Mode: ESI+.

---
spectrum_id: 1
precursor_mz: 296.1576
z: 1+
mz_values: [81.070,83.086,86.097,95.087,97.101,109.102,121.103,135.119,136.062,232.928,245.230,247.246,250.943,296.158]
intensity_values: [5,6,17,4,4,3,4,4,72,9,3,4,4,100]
The ion is C12H23N3NaO4+. This ion alone may not settle the call. Retention 1.1 min.

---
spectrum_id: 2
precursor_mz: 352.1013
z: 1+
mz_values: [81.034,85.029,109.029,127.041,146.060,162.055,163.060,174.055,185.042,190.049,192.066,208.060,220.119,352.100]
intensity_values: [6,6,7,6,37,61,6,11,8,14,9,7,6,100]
Ion formula probably C16H18NO8+. Retention 1.1 min.
Peak assignments: m/z 352.100 precursor | m/z 208.060 C10H10NO4+ | m/z 192.066 C10H10NO3+ | m/z 190.049 C10H8NO3+ | m/z 174.055 C10H8NO2+ | m/z 162.055 C9H8NO2+ | m/z 146.060 C9H8NO+ | m/z 109.029 C6H5O2+ | m/z 85.029 C4H5O2+ | m/z 81.034 C5H5O+

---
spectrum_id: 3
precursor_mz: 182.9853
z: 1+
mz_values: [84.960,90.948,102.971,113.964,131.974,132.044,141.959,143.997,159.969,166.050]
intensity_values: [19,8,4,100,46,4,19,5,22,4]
Likely inorganic or metal-containing ion. Retention 1.0 min.

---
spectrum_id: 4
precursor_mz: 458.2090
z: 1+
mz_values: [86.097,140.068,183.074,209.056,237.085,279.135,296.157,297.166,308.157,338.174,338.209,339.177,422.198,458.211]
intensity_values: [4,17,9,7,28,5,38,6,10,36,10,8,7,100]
Ion formula probably C18H33N3NaO9+. This ion alone may not settle the call. Retention 1.0 min.
Peak assignments: m/z 458.211 precursor | m/z 338.209 C17H28N3O4+ | m/z 308.157 C13H23N3NaO4+ | m/z 296.157 C12H23N3NaO4+ | m/z 237.085 C9H14N2NaO4+ | m/z 183.074 C6H12N2NaO3+ | m/z 140.068 C5H11NNaO2+ | m/z 86.097 C5H12N+

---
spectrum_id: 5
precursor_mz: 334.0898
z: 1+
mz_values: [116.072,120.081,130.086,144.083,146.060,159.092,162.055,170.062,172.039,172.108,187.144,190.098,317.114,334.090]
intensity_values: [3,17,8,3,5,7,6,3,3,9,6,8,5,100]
By mass alone: 120.081 C8H10N+. Possible markers: 120.081 (phenylalanine immonium). Retention 1.1 min.

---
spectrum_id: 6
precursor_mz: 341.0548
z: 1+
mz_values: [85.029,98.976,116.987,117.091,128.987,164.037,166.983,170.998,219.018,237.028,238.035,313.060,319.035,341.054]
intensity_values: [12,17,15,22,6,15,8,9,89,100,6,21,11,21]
Mass differences fit CO to 313.060. By mass alone: 85.029 C4H5O2+. Formula candidates: C12H13N4O6S+ 0.44. Retention 1.2 min.

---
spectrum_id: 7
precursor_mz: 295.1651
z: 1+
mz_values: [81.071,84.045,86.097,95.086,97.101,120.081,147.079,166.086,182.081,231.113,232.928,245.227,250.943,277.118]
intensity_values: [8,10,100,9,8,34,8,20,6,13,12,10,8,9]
Tentatively H-Leu-Tyr-OH, CC(C)CC(N)C(=O)NC(Cc1ccc(O)cc1)C(=O)O or a related isomer (C15H22N2O4, [M+H]+). Class: Carboxylic acids and derivatives. Retention 1.2 min.
Possible structures for C15H22N2O4 [M+H]+ (probability): H-Leu-Tyr-OH, CC(C)CC(N)C(=O)NC(Cc1ccc(O)cc1)C(=O)O 0.51 | Ile-Tyr, CCC(C)C(N)C(=O)NC(Cc1ccc(O)cc1)C(=O)O 0.11 | not listed 0.38
Peak assignments: m/z 231.113 C13H15N2O2+ (loss of C2H8O2) | m/z 182.081 C9H12NO3+ | m/z 166.086 C9H12NO2+ | m/z 120.081 C8H10N+ | m/z 97.101 C7H13+ | m/z 95.086 C7H11+ | m/z 86.097 C5H12N+ | m/z 84.045 C4H6NO+ | m/z 81.071 C6H9+

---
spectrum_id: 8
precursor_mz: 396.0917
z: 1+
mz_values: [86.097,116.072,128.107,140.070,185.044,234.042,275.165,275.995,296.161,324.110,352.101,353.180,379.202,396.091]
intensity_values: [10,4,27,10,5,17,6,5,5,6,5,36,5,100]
Ion formula probably C15H19NNaO10+. This scan alone may not settle the call. Retention 1.2 min.

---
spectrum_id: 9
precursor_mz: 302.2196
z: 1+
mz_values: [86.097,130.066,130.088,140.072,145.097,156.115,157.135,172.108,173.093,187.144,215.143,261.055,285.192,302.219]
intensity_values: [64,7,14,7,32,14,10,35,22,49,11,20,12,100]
Ion formula probably C13H28N5O3+. Retention 1.1 min.
Peak assignments: m/z 302.219 precursor | m/z 285.192 C13H25N4O3+ (loss of NH3) | m/z 215.143 C13H17N3+• | m/z 187.144 C9H19N2O2+ | m/z 173.093 C7H13N2O3+ | m/z 172.108 C7H14N3O2+ | m/z 145.097 C6H13N2O2+ | m/z 130.066 C9H8N+ | m/z 86.097 C5H12N+

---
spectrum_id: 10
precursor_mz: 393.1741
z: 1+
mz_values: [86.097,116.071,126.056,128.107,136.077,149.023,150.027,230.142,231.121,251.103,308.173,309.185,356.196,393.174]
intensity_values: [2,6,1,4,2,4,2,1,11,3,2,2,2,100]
Mass differences fit C6H10O5 to 231.121. By mass alone: 128.107 C7H14NO+, 116.071 C5H10NO2+, 86.097 C5H12N+. Possible markers: 86.097 (leucine or isoleucine immonium). Retention 1.2 min.

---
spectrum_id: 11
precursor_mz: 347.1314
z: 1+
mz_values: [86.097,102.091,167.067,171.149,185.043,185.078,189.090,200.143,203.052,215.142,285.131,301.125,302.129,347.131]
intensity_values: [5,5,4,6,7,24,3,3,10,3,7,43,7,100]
Mass differences fit CH2O2 to 301.125, C6H10O5 to 185.078. By mass alone: 86.097 C5H12N+. Retention 1.0 min.

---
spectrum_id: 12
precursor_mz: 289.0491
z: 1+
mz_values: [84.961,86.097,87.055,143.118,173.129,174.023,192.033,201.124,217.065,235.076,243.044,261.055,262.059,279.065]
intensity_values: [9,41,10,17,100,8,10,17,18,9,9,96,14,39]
Reads as iron adduct ion (FeC12H18O3Na+). This scan alone may not settle the call. Retention 1.1 min.

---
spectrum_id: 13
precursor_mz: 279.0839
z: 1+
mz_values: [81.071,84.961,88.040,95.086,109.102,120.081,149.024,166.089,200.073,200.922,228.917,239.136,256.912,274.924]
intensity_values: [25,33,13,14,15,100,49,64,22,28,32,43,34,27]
By mass alone: 120.081 C8H10N+, 109.102 C8H13+, 95.086 C7H11+, 88.040 C3H6NO2+, 81.071 C6H9+. Possible markers: 120.081 (phenylalanine immonium). Retention 1.2 min.

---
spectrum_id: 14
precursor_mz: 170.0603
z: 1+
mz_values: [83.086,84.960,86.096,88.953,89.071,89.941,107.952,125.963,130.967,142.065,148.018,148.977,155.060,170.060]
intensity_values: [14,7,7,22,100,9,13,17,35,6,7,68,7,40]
Ion formula probably C11H8NO+. This ion alone may not settle the call. Some main peaks are unassigned, so the spectrum may be mixed. Retention 1.0 min.

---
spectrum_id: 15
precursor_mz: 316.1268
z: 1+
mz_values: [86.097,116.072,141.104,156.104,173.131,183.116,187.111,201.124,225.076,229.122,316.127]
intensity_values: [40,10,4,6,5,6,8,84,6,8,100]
Tentatively Phe-Gln, NC(=O)CCC(NC(=O)C(N)Cc1ccccc1)C(=O)O or a related isomer (C14H19N3O4, [M+Na]+). Class: Carboxylic acids and derivatives. This ion alone may not settle the call. Retention 1.2 min.
Peak assignments: m/z 316.127 precursor | m/z 201.124 C9H17N2O3+ | m/z 86.097 C5H12N+

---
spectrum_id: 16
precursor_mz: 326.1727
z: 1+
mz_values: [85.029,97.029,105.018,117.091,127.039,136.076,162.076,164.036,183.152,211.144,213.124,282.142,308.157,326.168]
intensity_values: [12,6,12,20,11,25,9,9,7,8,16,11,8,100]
By mass alone: 105.018 C3H5O4+, 97.029 C5H5O2+, 85.029 C4H5O2+. Retention 1.1 min.

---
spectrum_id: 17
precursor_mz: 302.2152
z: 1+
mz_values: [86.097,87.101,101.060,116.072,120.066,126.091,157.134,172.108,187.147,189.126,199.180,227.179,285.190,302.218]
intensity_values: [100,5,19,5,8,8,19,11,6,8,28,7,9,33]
By mass alone: 86.097 C5H12N+. Possible markers: 86.097 (leucine or isoleucine immonium). Formula candidates: C16H32NO2S+ 0.17. Retention 1.0 min.

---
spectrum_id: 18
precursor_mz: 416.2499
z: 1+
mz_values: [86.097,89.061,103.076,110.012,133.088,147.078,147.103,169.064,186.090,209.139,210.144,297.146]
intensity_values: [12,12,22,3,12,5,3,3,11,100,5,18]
By mass alone: 103.076 C5H11O2+, 89.061 C4H9O2+, 86.097 C5H12N+. Retention 1.1 min.

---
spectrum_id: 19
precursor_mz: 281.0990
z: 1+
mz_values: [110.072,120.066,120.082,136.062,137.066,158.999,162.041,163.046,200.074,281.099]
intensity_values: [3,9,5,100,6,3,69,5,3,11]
Tentatively 3-hydroxy-2-(7H-purin-6-ylcarbamoylamino)butanoic acid, CC(O)C(NC(=O)Nc1ncnc2nc[nH]c12)C(=O)O (C10H12N6O4, [M+H]+). Retention 1.0 min.
Possible structures for C10H12N6O4 [M+H]+ (probability): 3-hydroxy-2-(7H-purin-6-ylcarbamoylamino)butanoic acid, CC(O)C(NC(=O)Nc1ncnc2nc[nH]c12)C(=O)O 0.65 | not listed 0.35
Peak assignments: m/z 281.099 precursor | m/z 162.041 C6H4N5O+ | m/z 136.062 C5H6N5+ | m/z 120.066 C4H10NO3+

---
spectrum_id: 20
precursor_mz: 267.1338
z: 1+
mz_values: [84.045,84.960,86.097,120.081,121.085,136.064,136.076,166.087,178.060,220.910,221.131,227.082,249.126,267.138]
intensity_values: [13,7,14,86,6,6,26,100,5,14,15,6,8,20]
Likely H-Thr-Phe-OH, CC(O)C(N)C(=O)NC(Cc1ccccc1)C(=O)O or a close isomer (C13H18N2O4, [M+H]+). Class: Carboxylic acids and derivatives. Retention 1.1 min.
Possible structures for C13H18N2O4 [M+H]+ (probability): H-Thr-Phe-OH, CC(O)C(N)C(=O)NC(Cc1ccccc1)C(=O)O 0.81 | not listed 0.19
Peak assignments: m/z 166.087 C9H12NO2+ | m/z 136.076 C8H10NO+ | m/z 120.081 C8H10N+ | m/z 86.097 C5H12N+ | m/z 84.045 C4H6NO+

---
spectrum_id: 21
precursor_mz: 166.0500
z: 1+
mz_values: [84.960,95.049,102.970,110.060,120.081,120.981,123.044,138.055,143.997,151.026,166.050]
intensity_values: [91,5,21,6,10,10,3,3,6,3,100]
Reads as calcium adduct ion (CaC2H12N3O3+). Retention 1.0 min.

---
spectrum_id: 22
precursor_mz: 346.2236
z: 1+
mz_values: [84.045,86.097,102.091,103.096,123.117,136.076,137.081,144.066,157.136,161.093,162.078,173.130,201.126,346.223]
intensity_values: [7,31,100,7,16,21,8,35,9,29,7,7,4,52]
Ion C17H32NO6+, likely [M+H]+ of C17H31NO6; structure open. This scan alone may not settle the call. Retention 1.2 min.
Possible structures for C17H31NO6 [M+H]+ (probability): CC1(C)CC(OC(=O)CCC(=O)OCCO)CC(C)(C)N1CCO (in silico) 0.13 | CC1(C)CC(OCCOC(=O)CCC(=O)O)CC(C)(C)N1CCO (in silico) 0.04 | not listed 0.83
Peak assignments: m/z 346.223 precursor | m/z 144.066 C6H10NO3+ | m/z 136.076 C8H10NO+ | m/z 123.117 C9H15+ | m/z 102.091 C5H12NO+ | m/z 86.097 C5H12N+ | m/z 84.045 C4H6NO+

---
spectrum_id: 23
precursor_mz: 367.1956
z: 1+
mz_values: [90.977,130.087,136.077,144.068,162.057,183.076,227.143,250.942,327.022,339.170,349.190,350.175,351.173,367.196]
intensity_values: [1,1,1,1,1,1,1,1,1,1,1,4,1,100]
Ion formula probably C15H28N4NaO5+. This ion alone may not settle the call. Retention 1.2 min.

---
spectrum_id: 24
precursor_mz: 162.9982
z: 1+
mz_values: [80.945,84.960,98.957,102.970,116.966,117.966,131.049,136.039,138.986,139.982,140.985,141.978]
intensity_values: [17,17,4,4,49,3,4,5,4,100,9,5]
Likely inorganic or metal-containing ion. Retention 1.2 min.

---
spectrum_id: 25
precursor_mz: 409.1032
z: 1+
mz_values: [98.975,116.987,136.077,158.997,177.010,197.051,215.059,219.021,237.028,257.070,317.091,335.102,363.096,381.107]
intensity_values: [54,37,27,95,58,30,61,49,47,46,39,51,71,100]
Likely metal adduct ion. Retention 1.0 min.

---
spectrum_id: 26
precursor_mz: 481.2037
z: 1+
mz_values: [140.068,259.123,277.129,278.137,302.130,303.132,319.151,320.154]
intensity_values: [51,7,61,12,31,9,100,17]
Ion formula probably C19H33N2O12+. This ion alone may not settle the call. Retention 1.1 min.
Peak assignments: m/z 319.151 C13H23N2O7+ | m/z 277.129 C12H21O7+ | m/z 259.123 C18H15N2+

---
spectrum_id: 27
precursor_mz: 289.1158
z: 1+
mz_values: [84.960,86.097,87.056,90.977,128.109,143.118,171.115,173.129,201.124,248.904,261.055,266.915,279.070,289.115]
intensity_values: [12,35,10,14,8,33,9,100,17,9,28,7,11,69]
Ion formula probably C13H18N2NaO4+. This ion alone may not settle the call. Retention 1.0 min.

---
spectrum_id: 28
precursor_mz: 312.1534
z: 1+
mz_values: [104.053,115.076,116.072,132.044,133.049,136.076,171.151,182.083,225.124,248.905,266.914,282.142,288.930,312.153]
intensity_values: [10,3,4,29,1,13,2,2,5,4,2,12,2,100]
Ion formula probably C12H23N3NaO5+. Retention 1.0 min.
Peak assignments: m/z 312.153 precursor | m/z 282.142 C11H21N3NaO4+ (loss of CH2O) | m/z 225.124 C11H17N2O3+ (loss of CH6NNaO2) | m/z 136.076 C8H10NO+ | m/z 132.044 C8H6NO+ | m/z 115.076 C6H11O2+

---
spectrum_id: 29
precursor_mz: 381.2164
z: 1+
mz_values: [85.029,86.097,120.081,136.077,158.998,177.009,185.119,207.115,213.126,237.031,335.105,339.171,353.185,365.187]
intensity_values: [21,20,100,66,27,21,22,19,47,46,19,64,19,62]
Mass differences fit C2H4 to 353.185, C3H6 to 339.171. By mass alone: 120.081 C8H10N+, 86.097 C5H12N+, 85.029 C4H5O2+. Possible markers: 120.081 (phenylalanine immonium), 86.097 (leucine or isoleucine immonium). Retention 1.0 min.

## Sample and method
Species: Zea mays with Bacillus subtilis
Instrument: Q-Exactive
Study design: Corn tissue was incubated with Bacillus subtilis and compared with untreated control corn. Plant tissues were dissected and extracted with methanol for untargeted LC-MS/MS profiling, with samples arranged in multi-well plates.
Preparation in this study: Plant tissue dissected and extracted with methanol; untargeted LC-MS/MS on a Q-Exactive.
Treatment: Bacillus subtilis inoculation
Material: corn plant tissue
Extract: methanol
Dataset: Corn-Bacillus Interaction V
